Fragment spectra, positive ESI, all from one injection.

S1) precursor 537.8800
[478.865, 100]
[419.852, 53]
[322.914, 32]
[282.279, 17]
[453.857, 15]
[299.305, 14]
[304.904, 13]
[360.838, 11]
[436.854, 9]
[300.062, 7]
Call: Likely inorganic or metal-containing ion. Estimated probability 0.80. Retention time: 80.9 min.

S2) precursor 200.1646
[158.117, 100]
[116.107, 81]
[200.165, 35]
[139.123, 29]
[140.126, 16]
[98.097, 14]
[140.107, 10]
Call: Ion C11H22NO2+, likely [M+H]+ of C11H21NO2; structure open. Estimated probability 0.74. Retention time: 80.4 min.
Peaks: 98.097 C6H12N+ | 116.107 C6H14NO+ (C5H8O lost) | 140.107 C8H14NO+ (C3H8O lost) | 158.117 C8H16NO2+ (C3H6 lost) | 200.165 C11H22NO2+ precursor

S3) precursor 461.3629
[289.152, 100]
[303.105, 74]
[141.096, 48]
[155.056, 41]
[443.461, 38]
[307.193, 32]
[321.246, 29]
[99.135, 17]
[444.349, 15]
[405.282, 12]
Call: Ion formula probably C29H49O4+. A better scan would help confirm this. Some main peaks are unassigned, so the spectrum may be mixed. Retention time: 80.8 min.

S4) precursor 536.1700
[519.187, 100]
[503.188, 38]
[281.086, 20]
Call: Likely siloxane background ion. A better scan would help confirm this. Estimated probability 0.93. Retention time: 80.9 min.

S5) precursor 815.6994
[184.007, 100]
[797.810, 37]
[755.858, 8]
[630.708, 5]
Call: Ion formula probably C47H96N2O6P+. A better scan would help confirm this. Retention time: 80.6 min.

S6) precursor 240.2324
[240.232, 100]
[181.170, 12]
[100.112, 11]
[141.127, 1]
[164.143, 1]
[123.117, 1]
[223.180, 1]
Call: Ion formula probably C15H30NO+. Retention time: 80.9 min.

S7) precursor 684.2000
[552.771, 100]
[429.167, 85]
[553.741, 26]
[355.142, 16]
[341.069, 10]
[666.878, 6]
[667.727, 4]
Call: Likely siloxane background ion. A better scan would help confirm this. Estimated probability 0.93. Retention time: 80.3 min.

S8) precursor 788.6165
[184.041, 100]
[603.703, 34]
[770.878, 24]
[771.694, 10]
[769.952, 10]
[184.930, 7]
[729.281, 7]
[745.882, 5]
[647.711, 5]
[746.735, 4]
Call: Ion formula probably C44H87NO8P+. Retention time: 81.1 min.

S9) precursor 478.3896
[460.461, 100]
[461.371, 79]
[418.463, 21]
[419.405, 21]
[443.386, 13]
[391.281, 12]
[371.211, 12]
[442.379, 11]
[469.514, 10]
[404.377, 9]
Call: Ion formula probably C29H52NO4+. Some main peaks are unassigned, so the spectrum may be mixed. Retention time: 80.8 min.

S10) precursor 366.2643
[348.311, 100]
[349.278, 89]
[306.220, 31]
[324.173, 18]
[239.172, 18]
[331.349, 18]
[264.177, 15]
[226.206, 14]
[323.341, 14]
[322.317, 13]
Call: Ion formula probably C21H36NO4+. A better scan would help confirm this. Some main peaks are unassigned, so the spectrum may be mixed. Retention time: 80.1 min.

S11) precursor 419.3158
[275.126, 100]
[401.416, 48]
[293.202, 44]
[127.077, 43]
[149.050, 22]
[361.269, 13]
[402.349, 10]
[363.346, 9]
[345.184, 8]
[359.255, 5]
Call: Ion formula probably C26H43O4+. A better scan would help confirm this. Some main peaks are unassigned, so the spectrum may be mixed. Retention time: 80.8 min.

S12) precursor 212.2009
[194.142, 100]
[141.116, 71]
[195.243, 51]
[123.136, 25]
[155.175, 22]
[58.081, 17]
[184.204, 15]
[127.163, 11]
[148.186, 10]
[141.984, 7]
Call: Ion formula probably C13H26NO+. A better scan would help confirm this. Some main peaks are unassigned, so the spectrum may be mixed. Retention time: 80.3 min.

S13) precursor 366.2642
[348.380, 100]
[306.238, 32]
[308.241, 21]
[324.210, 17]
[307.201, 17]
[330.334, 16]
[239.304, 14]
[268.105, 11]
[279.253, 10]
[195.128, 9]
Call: Ion formula probably C21H36NO4+. Some main peaks are unassigned, so the spectrum may be mixed. Retention time: 81.2 min.

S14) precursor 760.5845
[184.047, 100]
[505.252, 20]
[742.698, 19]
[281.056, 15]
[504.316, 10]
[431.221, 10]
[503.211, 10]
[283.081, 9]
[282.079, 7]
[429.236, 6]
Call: Ion formula probably C42H83NO8P+. A better scan would help confirm this. Some main peaks are unassigned, so the spectrum may be mixed. Retention time: 80.4 min.

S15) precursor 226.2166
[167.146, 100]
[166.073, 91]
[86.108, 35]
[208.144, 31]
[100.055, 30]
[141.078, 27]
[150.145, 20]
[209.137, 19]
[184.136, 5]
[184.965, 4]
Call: Ion formula probably C14H28NO+. Some main peaks are unassigned, so the spectrum may be mixed. Retention time: 81.1 min.

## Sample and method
Source: Homo sapiens
MS platform: LTQ Orbitrap Velos
Time: 48 h
Method: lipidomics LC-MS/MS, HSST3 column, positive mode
Treatment: mock infection (control)
Material: primary lung fibroblasts
Study: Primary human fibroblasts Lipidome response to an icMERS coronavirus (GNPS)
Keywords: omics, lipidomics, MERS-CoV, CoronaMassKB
